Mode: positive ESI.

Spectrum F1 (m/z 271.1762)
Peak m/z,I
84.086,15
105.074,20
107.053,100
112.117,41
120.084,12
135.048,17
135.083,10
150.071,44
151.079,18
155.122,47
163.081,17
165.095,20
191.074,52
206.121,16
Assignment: No confident formula. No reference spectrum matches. It comes off at 205 s.

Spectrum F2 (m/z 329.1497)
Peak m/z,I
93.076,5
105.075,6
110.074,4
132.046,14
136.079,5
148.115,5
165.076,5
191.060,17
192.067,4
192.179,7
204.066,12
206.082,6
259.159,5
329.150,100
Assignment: Ion formula probably C16H22N2NaO4+. Another ion of the same compound would help confirm this. It comes off at 222 s.

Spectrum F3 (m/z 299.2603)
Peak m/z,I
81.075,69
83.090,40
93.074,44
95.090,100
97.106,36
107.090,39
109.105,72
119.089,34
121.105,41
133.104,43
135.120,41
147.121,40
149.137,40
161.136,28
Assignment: Ion formula C18H35O3+; adduct and structure open. A better scan would help confirm this. Some main peaks are unassigned, so the spectrum may be mixed. It comes off at 404 s.

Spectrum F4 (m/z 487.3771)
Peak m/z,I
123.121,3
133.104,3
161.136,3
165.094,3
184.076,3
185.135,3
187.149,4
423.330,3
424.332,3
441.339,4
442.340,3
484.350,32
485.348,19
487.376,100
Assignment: No confident formula. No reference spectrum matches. It comes off at 398 s.

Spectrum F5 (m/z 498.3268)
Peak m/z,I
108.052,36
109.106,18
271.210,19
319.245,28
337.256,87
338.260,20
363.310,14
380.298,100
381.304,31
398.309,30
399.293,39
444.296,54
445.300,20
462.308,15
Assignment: [M+H]+ of C27H47NO5S, probably CC(CCC(=O)NCCS(C)=O)C1CCC2C3C(O)CC4CC(O)CCC4(C)C3CC(O)C12C. It comes off at 291 s.
Peaks:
  271.210 = C16H31OS+
  319.245 = C24H31+ (loss of C3H17NO5S)
  444.296 = C27H42NO2S+ (loss of 3 H2O)
  462.308 = C27H44NO3S+ (loss of 2 H2O)
Chance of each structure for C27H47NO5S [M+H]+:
  CC(CCC(=O)NCCS(C)=O)C1CCC2C3C(O)CC4CC(O)CCC4(C)C3CC(O)C12C, p=0.71
  other, p=0.29

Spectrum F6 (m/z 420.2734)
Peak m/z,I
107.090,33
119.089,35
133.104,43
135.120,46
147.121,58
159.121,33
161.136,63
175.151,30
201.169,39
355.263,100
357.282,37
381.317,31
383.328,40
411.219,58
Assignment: No confident formula. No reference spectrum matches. It comes off at 350 s.

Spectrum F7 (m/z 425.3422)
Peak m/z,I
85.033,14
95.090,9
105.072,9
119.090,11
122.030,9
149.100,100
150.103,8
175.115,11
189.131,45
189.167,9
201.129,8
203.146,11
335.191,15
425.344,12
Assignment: Ion formula probably C29H45O2+. Some main peaks are unassigned, so the spectrum may be mixed. It comes off at 400 s.

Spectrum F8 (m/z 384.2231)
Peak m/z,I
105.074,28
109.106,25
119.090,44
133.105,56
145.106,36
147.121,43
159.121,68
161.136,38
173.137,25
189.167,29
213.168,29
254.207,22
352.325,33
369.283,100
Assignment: No confident formula. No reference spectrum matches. It comes off at 340 s.

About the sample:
Organism or sample type: Mus musculus
Instrument: impact
This injection: latitude and longitude as deposited: 32.84 N, 117.26 W; method: LC-MS C18 positive ESI, maXis Impact; material: feces; treatment: Trypanosoma cruzi infection (CL+Luc); extract: 50% methanol; time: day 21 post-infection; infection phase: post; health: Chagas disease (infected)
